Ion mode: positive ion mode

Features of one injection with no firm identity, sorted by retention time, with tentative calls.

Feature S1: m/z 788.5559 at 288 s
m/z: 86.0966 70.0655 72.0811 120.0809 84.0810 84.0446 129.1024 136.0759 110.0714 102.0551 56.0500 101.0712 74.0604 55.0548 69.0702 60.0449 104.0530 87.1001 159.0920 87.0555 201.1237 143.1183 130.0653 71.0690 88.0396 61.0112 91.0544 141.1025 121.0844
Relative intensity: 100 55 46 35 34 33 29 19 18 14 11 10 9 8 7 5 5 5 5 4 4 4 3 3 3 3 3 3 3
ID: By mass alone: 136.0759 C8H10NO+, 129.1024 C6H13N2O+, 120.0809 C8H10N+, 110.0714 C5H8N3+, 102.0551 C4H8NO2+, 101.0712 C4H9N2O+, 86.0966 C5H12N+, 84.0810 C5H10N+, 84.0446 C4H6NO+, 74.0604 C3H8NO+, 72.0811 C4H10N+, 70.0655 C4H8N+, 69.0702 C5H9+, 60.0449 C2H6NO+, 56.0500 C3H6N+, 55.0548 C4H7+. Commonly read as 136.0759 (tyrosine immonium), 120.0809 (phenylalanine immonium), 110.0714 (histidine immonium), though other structures fit.

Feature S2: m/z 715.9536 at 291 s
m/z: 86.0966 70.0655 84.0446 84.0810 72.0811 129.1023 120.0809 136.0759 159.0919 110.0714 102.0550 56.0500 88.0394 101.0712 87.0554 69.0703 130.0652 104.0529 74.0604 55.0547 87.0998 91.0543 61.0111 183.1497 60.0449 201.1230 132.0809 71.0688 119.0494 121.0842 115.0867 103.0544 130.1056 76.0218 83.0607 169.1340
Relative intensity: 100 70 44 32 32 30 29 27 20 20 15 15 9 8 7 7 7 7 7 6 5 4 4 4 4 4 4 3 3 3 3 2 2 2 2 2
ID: By mass alone: 159.0919 C10H11N2+, 136.0759 C8H10NO+, 130.0652 C9H8N+, 129.1023 C6H13N2O+, 120.0809 C8H10N+, 110.0714 C5H8N3+, 102.0550 C4H8NO2+, 101.0712 C4H9N2O+, 88.0394 C3H6NO2+, 87.0554 C3H7N2O+, 86.0966 C5H12N+, 84.0810 C5H10N+, 84.0446 C4H6NO+, 74.0604 C3H8NO+, 72.0811 C4H10N+, 70.0655 C4H8N+, 69.0703 C5H9+, 56.0500 C3H6N+, 55.0547 C4H7+. Commonly read as 159.0919 (tryptophan immonium), 136.0759 (tyrosine immonium), 120.0809 (phenylalanine immonium), though other structures fit.

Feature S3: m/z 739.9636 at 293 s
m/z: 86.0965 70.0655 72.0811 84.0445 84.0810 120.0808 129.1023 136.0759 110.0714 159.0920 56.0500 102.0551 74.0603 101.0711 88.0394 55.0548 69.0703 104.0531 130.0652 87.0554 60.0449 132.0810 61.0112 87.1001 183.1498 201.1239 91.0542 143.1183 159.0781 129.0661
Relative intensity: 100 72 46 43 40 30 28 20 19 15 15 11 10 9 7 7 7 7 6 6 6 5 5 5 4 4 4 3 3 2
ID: By mass alone: 159.0920 C10H11N2+, 136.0759 C8H10NO+, 132.0810 C9H10N+, 130.0652 C9H8N+, 129.1023 C6H13N2O+, 120.0808 C8H10N+, 110.0714 C5H8N3+, 102.0551 C4H8NO2+, 101.0711 C4H9N2O+, 88.0394 C3H6NO2+, 87.0554 C3H7N2O+, 86.0965 C5H12N+, 84.0810 C5H10N+, 84.0445 C4H6NO+, 74.0603 C3H8NO+, 72.0811 C4H10N+, 70.0655 C4H8N+, 69.0703 C5H9+, 60.0449 C2H6NO+, 56.0500 C3H6N+, 55.0548 C4H7+. Commonly read as 159.0920 (tryptophan immonium), 136.0759 (tyrosine immonium), 120.0808 (phenylalanine immonium), though other structures fit.

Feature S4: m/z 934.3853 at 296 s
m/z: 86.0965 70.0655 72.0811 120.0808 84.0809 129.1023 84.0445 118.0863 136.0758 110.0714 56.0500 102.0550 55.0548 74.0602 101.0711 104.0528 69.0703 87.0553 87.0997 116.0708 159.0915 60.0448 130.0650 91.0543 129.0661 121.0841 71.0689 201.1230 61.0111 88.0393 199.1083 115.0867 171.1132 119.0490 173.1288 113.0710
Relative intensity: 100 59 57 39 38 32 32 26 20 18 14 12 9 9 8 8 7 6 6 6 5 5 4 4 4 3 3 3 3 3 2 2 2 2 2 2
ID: By mass alone: 159.0915 C10H11N2+, 136.0758 C8H10NO+, 129.1023 C6H13N2O+, 120.0808 C8H10N+, 118.0863 C5H12NO2+, 116.0708 C5H10NO2+, 110.0714 C5H8N3+, 102.0550 C4H8NO2+, 101.0711 C4H9N2O+, 87.0553 C3H7N2O+, 86.0965 C5H12N+, 84.0809 C5H10N+, 84.0445 C4H6NO+, 74.0602 C3H8NO+, 72.0811 C4H10N+, 70.0655 C4H8N+, 69.0703 C5H9+, 60.0448 C2H6NO+, 56.0500 C3H6N+, 55.0548 C4H7+. Commonly read as 136.0758 (tyrosine immonium), 120.0808 (phenylalanine immonium), 110.0714 (histidine immonium), though other structures fit.

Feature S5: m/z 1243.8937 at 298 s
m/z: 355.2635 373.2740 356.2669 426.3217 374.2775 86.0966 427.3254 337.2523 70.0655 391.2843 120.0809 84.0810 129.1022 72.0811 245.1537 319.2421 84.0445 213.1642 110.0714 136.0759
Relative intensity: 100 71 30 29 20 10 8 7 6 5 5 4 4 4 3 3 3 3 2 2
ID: By mass alone: 86.0966 C5H12N+, 70.0655 C4H8N+.

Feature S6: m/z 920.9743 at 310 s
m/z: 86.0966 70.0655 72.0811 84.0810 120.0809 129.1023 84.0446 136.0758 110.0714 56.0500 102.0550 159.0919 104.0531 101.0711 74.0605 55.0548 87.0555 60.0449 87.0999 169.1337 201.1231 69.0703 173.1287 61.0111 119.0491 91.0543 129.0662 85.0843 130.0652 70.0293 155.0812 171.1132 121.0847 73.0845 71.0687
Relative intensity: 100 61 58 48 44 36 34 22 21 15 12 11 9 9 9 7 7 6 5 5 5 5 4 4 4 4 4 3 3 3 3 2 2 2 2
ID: By mass alone: 169.1337 C9H17N2O+, 159.0919 C10H11N2+, 136.0758 C8H10NO+, 129.1023 C6H13N2O+, 120.0809 C8H10N+, 110.0714 C5H8N3+, 102.0550 C4H8NO2+, 101.0711 C4H9N2O+, 87.0555 C3H7N2O+, 86.0966 C5H12N+, 84.0810 C5H10N+, 84.0446 C4H6NO+, 74.0605 C3H8NO+, 72.0811 C4H10N+, 70.0655 C4H8N+, 60.0449 C2H6NO+, 56.0500 C3H6N+, 55.0548 C4H7+. Commonly read as 136.0758 (tyrosine immonium), 120.0809 (phenylalanine immonium), 110.0714 (histidine immonium), though other structures fit.

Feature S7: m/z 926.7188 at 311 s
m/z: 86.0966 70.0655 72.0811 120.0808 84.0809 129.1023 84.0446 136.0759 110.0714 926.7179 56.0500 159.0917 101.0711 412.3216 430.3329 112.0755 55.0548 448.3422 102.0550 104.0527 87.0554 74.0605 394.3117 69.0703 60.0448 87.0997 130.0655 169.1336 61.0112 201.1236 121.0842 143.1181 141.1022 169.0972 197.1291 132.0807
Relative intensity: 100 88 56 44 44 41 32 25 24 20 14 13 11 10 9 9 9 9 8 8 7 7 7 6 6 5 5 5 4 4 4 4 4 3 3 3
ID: By mass alone: 159.0917 C10H11N2+, 136.0759 C8H10NO+, 130.0655 C9H8N+, 129.1023 C6H13N2O+, 120.0808 C8H10N+, 110.0714 C5H8N3+, 102.0550 C4H8NO2+, 101.0711 C4H9N2O+, 87.0554 C3H7N2O+, 86.0966 C5H12N+, 84.0809 C5H10N+, 84.0446 C4H6NO+, 74.0605 C3H8NO+, 72.0811 C4H10N+, 70.0655 C4H8N+, 69.0703 C5H9+, 60.0448 C2H6NO+, 56.0500 C3H6N+, 55.0548 C4H7+. Commonly read as 136.0759 (tyrosine immonium), 120.0808 (phenylalanine immonium), 110.0714 (histidine immonium), though other structures fit.

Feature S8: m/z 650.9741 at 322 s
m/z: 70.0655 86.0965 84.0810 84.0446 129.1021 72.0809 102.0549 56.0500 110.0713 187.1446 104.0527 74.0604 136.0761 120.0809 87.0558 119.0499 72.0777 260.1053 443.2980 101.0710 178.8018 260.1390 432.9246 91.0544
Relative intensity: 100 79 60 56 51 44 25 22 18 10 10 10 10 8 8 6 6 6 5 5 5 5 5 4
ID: By mass alone: 136.0761 C8H10NO+, 120.0809 C8H10N+, 110.0713 C5H8N3+, 102.0549 C4H8NO2+, 87.0558 C3H7N2O+, 86.0965 C5H12N+, 84.0810 C5H10N+, 84.0446 C4H6NO+, 74.0604 C3H8NO+, 72.0809 C4H10N+, 70.0655 C4H8N+, 56.0500 C3H6N+. Commonly read as 110.0713 (histidine immonium), 86.0965 (leucine or isoleucine immonium), 84.0810 (lysine or pipecolate immonium), though other structures fit.

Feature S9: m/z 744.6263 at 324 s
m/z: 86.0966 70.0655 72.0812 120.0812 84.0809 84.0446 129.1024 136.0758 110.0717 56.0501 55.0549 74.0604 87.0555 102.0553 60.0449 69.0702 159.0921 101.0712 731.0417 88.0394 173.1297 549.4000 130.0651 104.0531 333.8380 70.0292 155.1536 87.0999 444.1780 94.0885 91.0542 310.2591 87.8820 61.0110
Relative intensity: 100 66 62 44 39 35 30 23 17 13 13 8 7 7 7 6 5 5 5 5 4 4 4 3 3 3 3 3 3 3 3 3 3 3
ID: By mass alone: 159.0921 C10H11N2+, 136.0758 C8H10NO+, 129.1024 C6H13N2O+, 120.0812 C8H10N+, 102.0553 C4H8NO2+, 87.0555 C3H7N2O+, 86.0966 C5H12N+, 84.0809 C5H10N+, 84.0446 C4H6NO+, 74.0604 C3H8NO+, 72.0812 C4H10N+, 70.0655 C4H8N+, 69.0702 C5H9+, 60.0449 C2H6NO+, 56.0501 C3H6N+, 55.0549 C4H7+. Commonly read as 136.0758 (tyrosine immonium), 120.0812 (phenylalanine immonium), 86.0966 (leucine or isoleucine immonium), though other structures fit.

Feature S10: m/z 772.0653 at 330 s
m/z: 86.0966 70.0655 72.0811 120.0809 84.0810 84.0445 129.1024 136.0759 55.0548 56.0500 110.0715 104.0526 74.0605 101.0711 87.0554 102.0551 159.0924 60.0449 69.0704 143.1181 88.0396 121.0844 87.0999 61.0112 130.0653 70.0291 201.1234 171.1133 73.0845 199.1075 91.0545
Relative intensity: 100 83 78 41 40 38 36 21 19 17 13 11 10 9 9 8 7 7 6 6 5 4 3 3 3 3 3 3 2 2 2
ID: By mass alone: 159.0924 C10H11N2+, 143.1181 C7H15N2O+, 136.0759 C8H10NO+, 129.1024 C6H13N2O+, 120.0809 C8H10N+, 110.0715 C5H8N3+, 102.0551 C4H8NO2+, 101.0711 C4H9N2O+, 87.0554 C3H7N2O+, 86.0966 C5H12N+, 84.0810 C5H10N+, 84.0445 C4H6NO+, 74.0605 C3H8NO+, 72.0811 C4H10N+, 70.0655 C4H8N+, 69.0704 C5H9+, 60.0449 C2H6NO+, 56.0500 C3H6N+, 55.0548 C4H7+. Commonly read as 136.0759 (tyrosine immonium), 120.0809 (phenylalanine immonium), 86.0966 (leucine or isoleucine immonium), though other structures fit.

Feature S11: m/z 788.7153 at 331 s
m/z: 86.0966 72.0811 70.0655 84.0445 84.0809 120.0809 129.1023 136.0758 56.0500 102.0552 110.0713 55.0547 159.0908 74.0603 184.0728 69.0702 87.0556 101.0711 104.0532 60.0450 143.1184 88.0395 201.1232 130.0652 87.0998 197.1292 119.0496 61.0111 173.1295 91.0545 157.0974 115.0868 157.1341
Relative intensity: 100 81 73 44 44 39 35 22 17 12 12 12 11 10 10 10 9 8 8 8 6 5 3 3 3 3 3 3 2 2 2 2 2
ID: By mass alone: 143.1184 C7H15N2O+, 136.0758 C8H10NO+, 129.1023 C6H13N2O+, 120.0809 C8H10N+, 110.0713 C5H8N3+, 102.0552 C4H8NO2+, 101.0711 C4H9N2O+, 88.0395 C3H6NO2+, 87.0556 C3H7N2O+, 86.0966 C5H12N+, 84.0809 C5H10N+, 84.0445 C4H6NO+, 74.0603 C3H8NO+, 72.0811 C4H10N+, 70.0655 C4H8N+, 69.0702 C5H9+, 60.0450 C2H6NO+, 56.0500 C3H6N+, 55.0547 C4H7+. Commonly read as 136.0758 (tyrosine immonium), 120.0809 (phenylalanine immonium), 84.0809 (lysine or pipecolate immonium), though other structures fit.

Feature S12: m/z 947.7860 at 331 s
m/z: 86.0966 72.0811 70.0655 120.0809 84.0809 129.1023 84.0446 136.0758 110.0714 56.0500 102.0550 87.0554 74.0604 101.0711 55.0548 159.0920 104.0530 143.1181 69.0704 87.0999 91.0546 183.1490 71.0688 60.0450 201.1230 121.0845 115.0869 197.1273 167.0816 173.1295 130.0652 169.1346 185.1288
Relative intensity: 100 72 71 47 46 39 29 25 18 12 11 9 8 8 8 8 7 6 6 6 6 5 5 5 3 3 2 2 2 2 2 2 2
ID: By mass alone: 159.0920 C10H11N2+, 143.1181 C7H15N2O+, 136.0758 C8H10NO+, 129.1023 C6H13N2O+, 120.0809 C8H10N+, 110.0714 C5H8N3+, 102.0550 C4H8NO2+, 101.0711 C4H9N2O+, 91.0546 C7H7+, 87.0554 C3H7N2O+, 86.0966 C5H12N+, 84.0809 C5H10N+, 84.0446 C4H6NO+, 74.0604 C3H8NO+, 72.0811 C4H10N+, 70.0655 C4H8N+, 69.0704 C5H9+, 56.0500 C3H6N+, 55.0548 C4H7+. Commonly read as 136.0758 (tyrosine immonium), 120.0809 (phenylalanine immonium), 110.0714 (histidine immonium), though other structures fit.

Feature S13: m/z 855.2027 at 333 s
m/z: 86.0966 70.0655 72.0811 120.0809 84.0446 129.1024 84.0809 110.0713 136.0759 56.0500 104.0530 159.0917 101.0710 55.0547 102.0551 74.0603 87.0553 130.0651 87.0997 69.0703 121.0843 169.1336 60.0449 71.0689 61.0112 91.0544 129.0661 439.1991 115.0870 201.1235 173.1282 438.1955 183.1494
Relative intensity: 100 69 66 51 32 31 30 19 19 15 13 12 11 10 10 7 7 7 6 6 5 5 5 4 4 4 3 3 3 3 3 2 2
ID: By mass alone: 159.0917 C10H11N2+, 136.0759 C8H10NO+, 130.0651 C9H8N+, 129.1024 C6H13N2O+, 120.0809 C8H10N+, 110.0713 C5H8N3+, 102.0551 C4H8NO2+, 101.0710 C4H9N2O+, 87.0553 C3H7N2O+, 86.0966 C5H12N+, 84.0809 C5H10N+, 84.0446 C4H6NO+, 74.0603 C3H8NO+, 72.0811 C4H10N+, 70.0655 C4H8N+, 69.0703 C5H9+, 56.0500 C3H6N+, 55.0547 C4H7+. Commonly read as 136.0759 (tyrosine immonium), 120.0809 (phenylalanine immonium), 110.0713 (histidine immonium), though other structures fit.

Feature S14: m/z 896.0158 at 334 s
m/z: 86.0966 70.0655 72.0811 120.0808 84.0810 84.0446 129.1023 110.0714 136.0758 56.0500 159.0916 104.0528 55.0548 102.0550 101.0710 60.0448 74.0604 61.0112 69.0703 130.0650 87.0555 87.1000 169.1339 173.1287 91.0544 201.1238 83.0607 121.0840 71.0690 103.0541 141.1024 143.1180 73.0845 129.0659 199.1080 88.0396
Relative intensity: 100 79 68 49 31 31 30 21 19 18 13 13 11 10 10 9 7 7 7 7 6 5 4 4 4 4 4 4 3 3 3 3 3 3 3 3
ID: By mass alone: 159.0916 C10H11N2+, 136.0758 C8H10NO+, 130.0650 C9H8N+, 129.1023 C6H13N2O+, 120.0808 C8H10N+, 110.0714 C5H8N3+, 102.0550 C4H8NO2+, 101.0710 C4H9N2O+, 87.0555 C3H7N2O+, 86.0966 C5H12N+, 84.0810 C5H10N+, 84.0446 C4H6NO+, 74.0604 C3H8NO+, 72.0811 C4H10N+, 70.0655 C4H8N+, 69.0703 C5H9+, 60.0448 C2H6NO+, 56.0500 C3H6N+, 55.0548 C4H7+. Commonly read as 136.0758 (tyrosine immonium), 120.0808 (phenylalanine immonium), 110.0714 (histidine immonium), though other structures fit.

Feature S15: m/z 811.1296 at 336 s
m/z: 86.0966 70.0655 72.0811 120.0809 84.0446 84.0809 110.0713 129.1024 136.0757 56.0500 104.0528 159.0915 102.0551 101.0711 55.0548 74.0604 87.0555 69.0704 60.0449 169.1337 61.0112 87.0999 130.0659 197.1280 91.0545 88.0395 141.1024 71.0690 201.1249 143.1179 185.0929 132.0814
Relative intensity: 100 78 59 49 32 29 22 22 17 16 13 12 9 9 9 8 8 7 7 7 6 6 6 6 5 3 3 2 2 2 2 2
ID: By mass alone: 169.1337 C9H17N2O+, 159.0915 C10H11N2+, 136.0757 C8H10NO+, 130.0659 C9H8N+, 129.1024 C6H13N2O+, 120.0809 C8H10N+, 110.0713 C5H8N3+, 102.0551 C4H8NO2+, 101.0711 C4H9N2O+, 91.0545 C7H7+, 87.0555 C3H7N2O+, 86.0966 C5H12N+, 84.0809 C5H10N+, 84.0446 C4H6NO+, 74.0604 C3H8NO+, 72.0811 C4H10N+, 70.0655 C4H8N+, 69.0704 C5H9+, 60.0449 C2H6NO+, 56.0500 C3H6N+, 55.0548 C4H7+. Commonly read as 136.0757 (tyrosine immonium), 120.0809 (phenylalanine immonium), 110.0713 (histidine immonium), though other structures fit.
